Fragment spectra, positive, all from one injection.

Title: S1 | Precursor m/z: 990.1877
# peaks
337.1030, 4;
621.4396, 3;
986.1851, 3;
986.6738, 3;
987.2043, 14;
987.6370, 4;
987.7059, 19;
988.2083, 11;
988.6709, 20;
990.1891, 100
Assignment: Unknown. tR 9.9 min.

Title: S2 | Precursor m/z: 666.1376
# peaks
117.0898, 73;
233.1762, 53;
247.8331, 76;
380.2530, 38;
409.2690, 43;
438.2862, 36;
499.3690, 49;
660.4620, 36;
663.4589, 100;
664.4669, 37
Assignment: Reads as inorganic or metal-containing ion. This scan alone may not settle the call. Confidence 0.77. tR 9.9 min.

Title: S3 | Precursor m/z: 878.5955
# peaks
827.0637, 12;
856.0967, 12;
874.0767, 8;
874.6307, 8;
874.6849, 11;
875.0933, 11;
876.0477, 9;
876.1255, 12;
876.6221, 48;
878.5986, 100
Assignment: Not annotated. tR 9.9 min.

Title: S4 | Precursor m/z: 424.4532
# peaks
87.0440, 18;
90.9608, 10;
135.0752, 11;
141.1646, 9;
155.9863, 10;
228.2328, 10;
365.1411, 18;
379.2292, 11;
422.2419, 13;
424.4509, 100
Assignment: Tentative composition C28H58NO+. This scan alone may not settle the call. tR 10.0 min.

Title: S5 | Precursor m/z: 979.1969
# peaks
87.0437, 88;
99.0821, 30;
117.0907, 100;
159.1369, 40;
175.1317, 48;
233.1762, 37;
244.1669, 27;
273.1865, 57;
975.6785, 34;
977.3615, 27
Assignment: By mass alone: 117.0907 C6H13O2+, 87.0437 C4H7O2+. tR 10.0 min.

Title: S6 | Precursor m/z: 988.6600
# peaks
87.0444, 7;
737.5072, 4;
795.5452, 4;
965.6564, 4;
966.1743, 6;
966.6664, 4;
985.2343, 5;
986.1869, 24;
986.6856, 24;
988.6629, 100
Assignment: By mass alone: 87.0444 C4H7O2+. tR 10.1 min.

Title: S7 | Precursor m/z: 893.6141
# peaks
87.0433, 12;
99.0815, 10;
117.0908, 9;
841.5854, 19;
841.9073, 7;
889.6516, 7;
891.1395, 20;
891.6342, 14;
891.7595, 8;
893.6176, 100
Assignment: By mass alone: 117.0908 C6H13O2+, 87.0433 C4H7O2+. tR 10.1 min.

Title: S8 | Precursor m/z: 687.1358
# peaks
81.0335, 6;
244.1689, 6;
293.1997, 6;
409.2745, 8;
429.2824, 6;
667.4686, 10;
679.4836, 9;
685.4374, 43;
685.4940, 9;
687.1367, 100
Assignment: By mass alone: 81.0335 C5H5O+. tR 10.1 min.

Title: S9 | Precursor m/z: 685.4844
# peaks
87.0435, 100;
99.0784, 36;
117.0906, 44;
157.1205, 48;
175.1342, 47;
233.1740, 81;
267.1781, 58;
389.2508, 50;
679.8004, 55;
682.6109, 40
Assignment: By mass alone: 117.0906 C6H13O2+, 87.0435 C4H7O2+. tR 10.2 min.

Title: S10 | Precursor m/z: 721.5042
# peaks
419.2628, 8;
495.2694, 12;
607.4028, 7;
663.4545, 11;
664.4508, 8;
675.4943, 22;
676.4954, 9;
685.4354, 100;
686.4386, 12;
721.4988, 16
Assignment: Tentative composition C44H70N2O4P+. This ion alone may not settle the call. Some main peaks are unassigned, so the spectrum may be mixed. tR 10.2 min.

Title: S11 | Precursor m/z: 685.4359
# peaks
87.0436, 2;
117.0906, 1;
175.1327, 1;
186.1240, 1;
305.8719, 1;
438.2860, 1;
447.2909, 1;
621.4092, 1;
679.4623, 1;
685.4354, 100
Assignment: Tentative composition C42H63NaO4P+. This ion alone may not settle the call. tR 10.3 min.

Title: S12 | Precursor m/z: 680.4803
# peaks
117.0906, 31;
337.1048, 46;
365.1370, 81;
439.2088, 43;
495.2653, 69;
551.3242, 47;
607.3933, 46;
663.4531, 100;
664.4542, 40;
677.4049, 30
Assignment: [M+NH4]+ of C42H63O4P, probably Tris(2,4-di-tert-butylphenyl)phosphate, CC(C)(C)c1ccc(OP(=O)(Oc2ccc(C(C)(C)C)cc2C(C)(C)C)Oc2ccc(C(C)(C)C)cc2C(C)(C)C)c(C(C)(C)C)c1. tR 10.3 min.

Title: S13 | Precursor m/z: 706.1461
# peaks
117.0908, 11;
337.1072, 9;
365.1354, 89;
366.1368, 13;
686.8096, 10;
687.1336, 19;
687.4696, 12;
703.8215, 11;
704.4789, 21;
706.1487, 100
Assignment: By mass alone: 117.0908 C6H13O2+. tR 10.4 min.

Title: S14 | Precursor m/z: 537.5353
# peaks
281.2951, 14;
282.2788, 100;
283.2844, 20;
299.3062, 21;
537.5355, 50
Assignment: [M+H]+ of C34H68N2O2; a weak lead is N-[2-(hexadecanoylamino)ethyl]hexadecanamide, CCCCCCCCCCCCCCCC(=O)NCCNC(=O)CCCCCCCCCCCCCCC or something close to it. Class: Fatty Acyls. Confidence 0.68. tR 10.4 min.
Possible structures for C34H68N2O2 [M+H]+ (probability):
- N-[2-(hexadecanoylamino)ethyl]hexadecanamide, CCCCCCCCCCCCCCCC(=O)NCCNC(=O)CCCCCCCCCCCCCCC: 68%
- something else: 32%
Annotated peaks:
- 537.5355 = C34H69N2O2+ precursor
- 299.3062 = C18H39N2O+
- 282.2788 = C18H36NO+
- 281.2951 = C18H37N2+

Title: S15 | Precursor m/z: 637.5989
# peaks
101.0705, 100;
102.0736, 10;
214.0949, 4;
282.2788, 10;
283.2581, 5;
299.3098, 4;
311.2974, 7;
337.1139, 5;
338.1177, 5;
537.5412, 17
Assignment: Reads as inorganic or metal-containing ion. This scan alone may not settle the call. Confidence 0.77. tR 10.5 min.

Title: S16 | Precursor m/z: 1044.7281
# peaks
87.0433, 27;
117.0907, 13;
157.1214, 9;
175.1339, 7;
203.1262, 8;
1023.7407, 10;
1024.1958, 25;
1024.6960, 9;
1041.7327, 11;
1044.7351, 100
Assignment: By mass alone: 117.0907 C6H13O2+, 87.0433 C4H7O2+. tR 10.5 min.

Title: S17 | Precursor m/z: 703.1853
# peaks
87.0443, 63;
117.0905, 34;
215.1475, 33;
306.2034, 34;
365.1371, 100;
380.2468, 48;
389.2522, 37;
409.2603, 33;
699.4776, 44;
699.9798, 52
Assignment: Tentative composition C31H36NaO17+. Some main peaks are unassigned, so the spectrum may be mixed. tR 10.5 min.

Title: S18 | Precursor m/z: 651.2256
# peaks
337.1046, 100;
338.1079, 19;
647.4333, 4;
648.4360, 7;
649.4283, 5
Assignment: Tentative formulas, best first: C35H41O8P2+ (44% of fragment height); C29H40NaO15+ (44% of fragment height). tR 10.6 min.

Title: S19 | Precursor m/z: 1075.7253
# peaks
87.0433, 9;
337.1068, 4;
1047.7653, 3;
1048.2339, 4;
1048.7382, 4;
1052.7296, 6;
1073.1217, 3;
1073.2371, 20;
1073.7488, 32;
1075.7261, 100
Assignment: By mass alone: 87.0433 C4H7O2+. tR 10.7 min.

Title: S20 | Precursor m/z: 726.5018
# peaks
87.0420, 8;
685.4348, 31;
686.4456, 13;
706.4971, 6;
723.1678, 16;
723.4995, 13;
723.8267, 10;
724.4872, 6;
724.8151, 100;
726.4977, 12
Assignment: Tentative composition C38H74NNaO8P+. This ion alone may not settle the call. tR 10.7 min.

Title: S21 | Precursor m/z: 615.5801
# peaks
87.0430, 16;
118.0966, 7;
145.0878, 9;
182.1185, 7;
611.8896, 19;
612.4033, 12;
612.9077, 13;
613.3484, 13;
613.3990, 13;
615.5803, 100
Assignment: Tentative composition C38H76N2NaO2+. This ion alone may not settle the call. tR 10.8 min.

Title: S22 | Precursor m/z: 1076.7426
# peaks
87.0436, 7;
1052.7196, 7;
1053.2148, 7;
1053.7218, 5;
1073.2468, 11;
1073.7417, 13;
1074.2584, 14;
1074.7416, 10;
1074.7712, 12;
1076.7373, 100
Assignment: By mass alone: 87.0436 C4H7O2+. tR 10.8 min.

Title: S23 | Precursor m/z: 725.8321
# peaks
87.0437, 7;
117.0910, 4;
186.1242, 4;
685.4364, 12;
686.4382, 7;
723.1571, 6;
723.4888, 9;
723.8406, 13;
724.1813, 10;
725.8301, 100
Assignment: By mass alone: 117.0910 C6H13O2+, 87.0437 C4H7O2+. tR 10.8 min.

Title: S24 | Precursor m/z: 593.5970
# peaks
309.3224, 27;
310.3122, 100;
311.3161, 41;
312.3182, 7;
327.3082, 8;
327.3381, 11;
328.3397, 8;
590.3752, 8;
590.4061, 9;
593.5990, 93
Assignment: Composition C38H77N2O2+; not identified further. This scan alone may not settle the call. tR 10.8 min.

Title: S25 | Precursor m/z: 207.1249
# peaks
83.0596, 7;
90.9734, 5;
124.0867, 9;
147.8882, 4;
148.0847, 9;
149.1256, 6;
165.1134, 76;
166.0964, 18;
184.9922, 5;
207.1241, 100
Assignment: Likely formula C10H14N4O ([M+H]+, ion C10H15N4O+). Confidence 0.80. tR 10.9 min.
Annotated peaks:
- 207.1241 = C10H15N4O+ precursor
- 166.0964 = C8H12N3O+ (C2H3N lost)
- 165.1134 = C8H13N4+ (C2H2O lost)
- 124.0867 = C6H10N3+ (C4H5NO lost)
- 83.0596 = C4H7N2+ (C6H8N2O lost)

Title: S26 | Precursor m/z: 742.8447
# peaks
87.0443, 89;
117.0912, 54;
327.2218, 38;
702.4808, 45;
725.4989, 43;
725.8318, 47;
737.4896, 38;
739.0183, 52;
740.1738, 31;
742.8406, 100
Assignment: By mass alone: 117.0912 C6H13O2+, 87.0443 C4H7O2+. tR 10.9 min.

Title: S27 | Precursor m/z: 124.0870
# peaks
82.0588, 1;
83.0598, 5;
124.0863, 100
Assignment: Composition C6H10N3+; not identified further. This scan alone may not settle the call. Confidence 0.96. tR 11.0 min.
Annotated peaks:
- 124.0863 = C6H10N3+ precursor
- 83.0598 = C4H7N2+ (C2H3N lost)

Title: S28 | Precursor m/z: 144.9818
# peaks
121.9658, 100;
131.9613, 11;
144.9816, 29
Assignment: Reads as inorganic or metal-containing ion. Confidence 0.80. tR 11.0 min.

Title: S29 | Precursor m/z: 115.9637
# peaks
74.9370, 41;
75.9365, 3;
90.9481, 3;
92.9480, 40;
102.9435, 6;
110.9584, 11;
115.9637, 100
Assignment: Reads as inorganic or metal-containing ion. Confidence 0.80. tR 11.1 min.

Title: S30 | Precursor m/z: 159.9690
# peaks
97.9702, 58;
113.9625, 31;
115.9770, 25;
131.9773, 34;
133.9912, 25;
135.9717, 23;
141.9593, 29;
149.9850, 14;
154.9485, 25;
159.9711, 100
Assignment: Reads as inorganic or metal-containing ion. Confidence 0.65. tR 11.1 min.

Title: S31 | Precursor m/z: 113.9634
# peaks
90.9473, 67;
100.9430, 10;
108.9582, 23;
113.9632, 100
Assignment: Reads as inorganic or metal-containing ion. Confidence 0.80. tR 11.1 min.

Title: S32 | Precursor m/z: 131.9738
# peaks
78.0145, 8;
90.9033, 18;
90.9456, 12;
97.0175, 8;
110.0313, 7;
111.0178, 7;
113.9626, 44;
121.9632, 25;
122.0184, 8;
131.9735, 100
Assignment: Reads as inorganic or metal-containing ion. Confidence 0.80. tR 11.2 min.

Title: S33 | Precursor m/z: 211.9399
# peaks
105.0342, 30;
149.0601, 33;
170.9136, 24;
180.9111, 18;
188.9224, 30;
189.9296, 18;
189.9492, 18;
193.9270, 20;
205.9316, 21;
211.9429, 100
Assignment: Reads as inorganic or metal-containing ion. Confidence 0.65. tR 11.2 min.

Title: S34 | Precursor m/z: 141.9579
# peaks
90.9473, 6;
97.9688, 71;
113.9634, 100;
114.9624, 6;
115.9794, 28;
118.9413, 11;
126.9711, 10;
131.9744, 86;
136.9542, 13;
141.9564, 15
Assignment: Reads as inorganic or metal-containing ion. Confidence 0.80. tR 11.2 min.

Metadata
Sample origin: Homo sapiens
Instrument: maXis
Sample metadata: material: feces
Study: Danone fermentation study
Accession: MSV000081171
